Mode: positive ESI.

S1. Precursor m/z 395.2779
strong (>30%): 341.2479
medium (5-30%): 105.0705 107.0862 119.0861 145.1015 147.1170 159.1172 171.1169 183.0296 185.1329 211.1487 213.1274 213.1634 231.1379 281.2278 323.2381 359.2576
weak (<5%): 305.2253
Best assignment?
Tentatively Norcholic acid, CC(CC(=O)O)C1CCC2C3C(O)CC4CC(O)CCC4(C)C3CC(O)C12C or a related isomer (C23H38O5, [M+H]+). Class: Steroids and steroid derivatives. Eluted at 4.9 min.
Fragment ions: 359.2576: C23H35O3+ (loss of 2 H2O) | 341.2479: C23H33O2+ (loss of 3 H2O) | 323.2381: C23H31O+ (loss of H8O4) | 281.2278: C21H29+ (loss of C2H10O5) | 213.1634: C16H21+ (loss of C7H18O5) | 213.1274: C15H17O+ (loss of C8H22O4) | 211.1487: C16H19+ (loss of C7H20O5) | 185.1329: C14H17+ | 183.0296: C8H7O5+ | 171.1169: C13H15+ | 159.1172: C12H15+ | 147.1170: C11H15+ | 145.1015: C11H13+ | 119.0861: C9H11+ | 107.0862: C8H11+ | 105.0705: C8H9+
Candidates for C23H38O5 [M+H]+, with the chance of each: 44% Norcholic acid, CC(CC(=O)O)C1CCC2C3C(O)CC4CC(O)CCC4(C)C3CC(O)C12C | 6% Noravicholic acid, CC(CC(=O)O)C1C(O)CC2C3C(O)CC4CC(O)CCC4(C)C3CCC21C | 6% Norhyocholic acid, CC(CC(=O)O)C1CCC2C3C(O)C(O)C4CC(O)CCC4(C)C3CCC12C | 44% not listed

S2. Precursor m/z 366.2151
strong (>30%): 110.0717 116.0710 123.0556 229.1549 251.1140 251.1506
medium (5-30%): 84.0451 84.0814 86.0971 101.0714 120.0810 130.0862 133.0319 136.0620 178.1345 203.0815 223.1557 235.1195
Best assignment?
Likely formula C17H27N5O4 ([M+H]+, ion C17H28N5O4+). Eluted at 0.4 min.
Fragment ions: 251.1506: C12H19N4O2+ (loss of C5H9NO2) | 251.1140: C11H15N4O3+ (loss of C6H13NO) | 235.1195: C11H15N4O2+ (loss of C6H13NO2) | 229.1549: C11H21N2O3+ (loss of C6H7N3O) | 223.1557: C11H19N4O+ (loss of C6H9NO3) | 203.0815: C11H11N2O2+ (loss of C6H17N3O2) | 178.1345: C10H16N3+ (loss of C7H12N2O4) | 136.0620: C5H6N5+ | 130.0862: C6H12NO2+ | 123.0556: C6H7N2O+ | 120.0810: C8H10N+ | 116.0710: C5H10NO2+ | 110.0717: C5H8N3+ | 101.0714: C4H9N2O+ | 86.0971: C5H12N+ | 84.0814: C5H10N+ | 84.0451: C4H6NO+

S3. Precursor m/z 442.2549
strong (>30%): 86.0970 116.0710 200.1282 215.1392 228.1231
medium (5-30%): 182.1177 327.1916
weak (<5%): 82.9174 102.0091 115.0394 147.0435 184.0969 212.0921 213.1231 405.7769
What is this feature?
Tentatively COC(=O)CCC(=O)NC(CC(C)C)C(=O)NC(C(=O)N1CCCC1C(=O)O)C(C)C or a related isomer (C21H35N3O7, [M+H]+). Class: Carboxylic acids and derivatives. Eluted at 3.6 min.
Fragment ions: 327.1916: C16H27N2O5+ (loss of C5H9NO2) | 228.1231: C11H18NO4+ | 215.1392: C10H19N2O3+ | 200.1282: C10H18NO3+ | 182.1177: C10H16NO2+ | 116.0710: C5H10NO2+ | 86.0970: C5H12N+
Candidates for C21H35N3O7 [M+H]+, with the chance of each: 11% COC(=O)CCC(=O)NC(CC(C)C)C(=O)NC(C(=O)N1CCCC1C(=O)O)C(C)C | 3% CC(C)CC(NC(=O)CCCC(=O)O)C(=O)NC(C(=O)N1CCCC1C(=O)O)C(C)C (in silico) | 86% not listed

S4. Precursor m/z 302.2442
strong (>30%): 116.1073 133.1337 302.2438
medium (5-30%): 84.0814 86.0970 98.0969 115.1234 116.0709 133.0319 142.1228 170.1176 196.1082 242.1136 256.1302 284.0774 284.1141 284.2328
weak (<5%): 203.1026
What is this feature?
Likely formula C15H31N3O3 ([M+H]+, ion C15H32N3O3+). Class: Carboxylic acids and derivatives. Eluted at 0.3 min.
Fragment ions: 302.2438: C15H32N3O3+ precursor | 284.2328: C15H30N3O2+ (loss of H2O) | 170.1176: C9H16NO2+ (loss of C6H16N2O) | 142.1228: C8H16NO+ (loss of C7H16N2O2) | 133.1337: C6H17N2O+ (loss of C9H15NO2) | 116.1073: C6H14NO+ (loss of C9H18N2O2) | 116.0709: C5H10NO2+ (loss of C10H22N2O) | 115.1234: C6H15N2+ (loss of C9H17NO3) | 98.0969: C6H12N+ | 86.0970: C5H12N+ | 84.0814: C5H10N+

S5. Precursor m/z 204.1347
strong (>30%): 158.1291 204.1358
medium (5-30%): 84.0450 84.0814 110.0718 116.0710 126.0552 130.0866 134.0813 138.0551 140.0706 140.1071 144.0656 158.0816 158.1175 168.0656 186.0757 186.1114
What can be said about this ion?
Best ion formula, uncertain: C8H18N3O3+. Eluted at 0.3 min.
Fragment ions: 204.1358: C8H18N3O3+ precursor | 158.1291: C7H16N3O+ (loss of CH2O2) | 158.0816: C7H12NO3+ (loss of CH6N2) | 144.0656: C6H10NO3+ (loss of C2H8N2) | 140.0706: C7H10NO2+ (loss of CH8N2O) | 134.0813: C5H12NO3+ (loss of C3H6N2) | 130.0866: C6H12NO2+ (loss of C2H6N2O) | 126.0552: C6H8NO2+ (loss of C2H10N2O) | 116.0710: C5H10NO2+ (loss of C3H8N2O) | 110.0718: C5H8N3+ (loss of C3H10O3) | 84.0814: C5H10N+ (loss of C3H8N2O3) | 84.0450: C4H6NO+ (loss of C4H12N2O2)

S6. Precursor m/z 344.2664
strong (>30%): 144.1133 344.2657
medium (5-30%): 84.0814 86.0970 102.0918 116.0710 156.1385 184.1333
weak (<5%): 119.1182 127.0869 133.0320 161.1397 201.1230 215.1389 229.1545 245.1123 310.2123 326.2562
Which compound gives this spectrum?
Likely formula C16H33N5O3 ([M+H]+, ion C16H34N5O3+). Eluted at 0.4 min.
Fragment ions: 344.2657: C16H34N5O3+ precursor | 326.2562: C16H32N5O2+ (loss of H2O) | 229.1545: C11H21N2O3+ (loss of C5H13N3) | 215.1389: C10H19N2O3+ (loss of C6H15N3) | 201.1230: C9H17N2O3+ (loss of C7H17N3) | 184.1333: C10H18NO2+ (loss of C6H16N4O) | 161.1397: C6H17N4O+ (loss of C10H17NO2) | 156.1385: C9H18NO+ (loss of C7H16N4O2) | 144.1133: C6H14N3O+ | 127.0869: C6H11N2O+ | 119.1182: C5H15N2O+ | 116.0710: C5H10NO2+ | 102.0918: C5H12NO+ | 86.0970: C5H12N+ | 84.0814: C5H10N+
Candidates for C16H33N5O3 [M+H]+, with the chance of each: 12% CC(C)CC(=O)NC(C(=O)NC(CO)CCCNC(=N)N)C(C)C (in silico) | 3% CCCC(=O)NC(CC(C)C)C(=O)NC(CO)CCCNC(=N)N (in silico) | 3% CCCC(=O)NC(C(=O)NC(CO)CCCNC(=N)N)C(C)CC (in silico) | 82% not listed

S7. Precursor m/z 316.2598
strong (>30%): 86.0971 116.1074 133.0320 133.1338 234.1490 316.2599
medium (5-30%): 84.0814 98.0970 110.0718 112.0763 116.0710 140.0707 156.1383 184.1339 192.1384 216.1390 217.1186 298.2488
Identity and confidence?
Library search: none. Formula: undetermined. By mass alone: 156.1383 C9H18NO+, 133.1338 C6H17N2O+, 116.1074 C6H14NO+, 116.0710 C5H10NO2+, 112.0763 C6H10NO+, 110.0718 C5H8N3+, 98.0970 C6H12N+, 86.0971 C5H12N+, 84.0814 C5H10N+. Possible markers: 86.0971 (leucine or isoleucine immonium). Eluted at 0.4 min.

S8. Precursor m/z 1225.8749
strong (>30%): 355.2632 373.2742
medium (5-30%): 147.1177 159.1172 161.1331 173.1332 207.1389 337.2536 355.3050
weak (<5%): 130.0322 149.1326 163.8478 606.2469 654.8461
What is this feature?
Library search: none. Formula: undetermined. By mass alone: 173.1332 C13H17+, 161.1331 C12H17+, 159.1172 C12H15+. Eluted at 4.8 min.

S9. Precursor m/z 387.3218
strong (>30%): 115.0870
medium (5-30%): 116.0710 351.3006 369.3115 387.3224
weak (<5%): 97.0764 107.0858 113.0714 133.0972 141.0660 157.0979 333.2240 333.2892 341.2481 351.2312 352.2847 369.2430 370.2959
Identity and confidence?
Tentatively 3-hydroxyhexadecanoyl ornithine, CCCCCCCCCCCCCC(O)CC(=O)NC(CCCN)C(=O)O or a related isomer (C21H42N2O4, [M+H]+). Class: Carboxylic acids and derivatives. Eluted at 5.1 min.
Fragment ions: 387.3224: C21H43N2O4+ precursor | 369.3115: C21H41N2O3+ (loss of H2O) | 351.3006: C21H39N2O2+ (loss of 2 H2O) | 116.0710: C5H10NO2+ | 115.0870: C5H11N2O+
Candidates for C21H42N2O4 [M+H]+, with the chance of each: 62% 3-hydroxyhexadecanoyl ornithine, CCCCCCCCCCCCCC(O)CC(=O)NC(CCCN)C(=O)O | 38% not listed

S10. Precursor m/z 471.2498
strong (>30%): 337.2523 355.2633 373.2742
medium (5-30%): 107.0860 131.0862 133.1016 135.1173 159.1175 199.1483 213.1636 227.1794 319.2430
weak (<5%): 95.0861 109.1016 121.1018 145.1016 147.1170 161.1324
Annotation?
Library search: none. Formula: undetermined. Losses from the precursor: H3PO4 to 373.2742. By mass alone: 159.1175 C12H15+, 135.1173 C10H15+, 133.1016 C10H13+, 131.0862 C10H11+, 107.0860 C8H11+. Eluted at 5.2 min.

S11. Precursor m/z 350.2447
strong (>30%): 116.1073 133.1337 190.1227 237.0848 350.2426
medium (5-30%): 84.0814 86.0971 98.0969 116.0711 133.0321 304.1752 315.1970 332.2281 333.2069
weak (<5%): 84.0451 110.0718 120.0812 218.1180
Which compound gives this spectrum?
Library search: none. Formula: undetermined. By mass alone: 133.1337 C6H17N2O+, 120.0812 C8H10N+, 116.1073 C6H14NO+, 116.0711 C5H10NO2+, 110.0718 C5H8N3+, 98.0969 C6H12N+, 84.0814 C5H10N+. Eluted at 0.4 min.

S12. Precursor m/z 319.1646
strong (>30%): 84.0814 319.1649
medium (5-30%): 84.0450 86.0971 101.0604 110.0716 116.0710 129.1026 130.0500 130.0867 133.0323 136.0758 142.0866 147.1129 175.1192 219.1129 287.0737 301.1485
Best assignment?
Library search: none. Candidate ion formulas, none certain: C17H23N2O4+, score 0.18. By mass alone: 147.1129 C6H15N2O2+, 142.0866 C7H12NO2+, 136.0758 C8H10NO+, 130.0867 C6H12NO2+, 130.0500 C5H8NO3+, 129.1026 C6H13N2O+, 116.0710 C5H10NO2+, 110.0716 C5H8N3+, 101.0604 C5H9O2+, 84.0814 C5H10N+, 84.0450 C4H6NO+. Possible markers: 136.0758 (tyrosine immonium), 110.0716 (histidine immonium), 84.0814 (lysine or pipecolate immonium). Eluted at 0.3 min.

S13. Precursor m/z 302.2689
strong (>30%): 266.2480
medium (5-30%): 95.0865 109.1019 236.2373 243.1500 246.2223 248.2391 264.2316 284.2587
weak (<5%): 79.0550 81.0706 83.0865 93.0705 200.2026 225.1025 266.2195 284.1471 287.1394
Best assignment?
A weak lead: SPB 17:1;O3, C17H35NO3, [M+H]+. Eluted at 4.7 min.
Fragment ions: 284.2587: C17H34NO2+ (loss of H2O) | 266.2480: C17H32NO+ (loss of 2 H2O) | 236.2373: C16H30N+ (loss of CH6O3) | 109.1019: C8H13+ (loss of C9H23NO3) | 95.0865: C7H11+

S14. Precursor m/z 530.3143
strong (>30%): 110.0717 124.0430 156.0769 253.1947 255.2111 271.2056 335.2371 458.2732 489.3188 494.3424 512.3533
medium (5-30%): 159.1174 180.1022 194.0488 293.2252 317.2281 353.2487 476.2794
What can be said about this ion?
Likely formula C27H47NO7S ([M+H]+, ion C27H48NO7S+). Eluted at 4.5 min.

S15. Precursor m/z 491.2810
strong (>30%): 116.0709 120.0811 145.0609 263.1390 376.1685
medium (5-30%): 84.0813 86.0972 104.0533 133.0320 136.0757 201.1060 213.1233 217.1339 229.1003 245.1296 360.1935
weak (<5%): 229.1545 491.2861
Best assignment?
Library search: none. Formula: undetermined. By mass alone: 145.0609 C5H9N2O3+, 136.0757 C8H10NO+, 120.0811 C8H10N+, 116.0709 C5H10NO2+, 84.0813 C5H10N+. Possible markers: 120.0811 (phenylalanine immonium). Eluted at 0.4 min.

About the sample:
Species: Mus musculus
Instrument: Q Exactive
Preparation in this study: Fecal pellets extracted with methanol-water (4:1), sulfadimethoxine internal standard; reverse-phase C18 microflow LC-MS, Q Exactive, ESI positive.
This injection: material: feces; diet phase: returned to normal diet; method: C18 reverse phase, ESI positive, Q Exactive, microflow; health: healthy; treatment: normal diet (control); extract: methanol-water (4:1); time: day 96
Dataset: 09182020 Mouse diet study microflow
Repository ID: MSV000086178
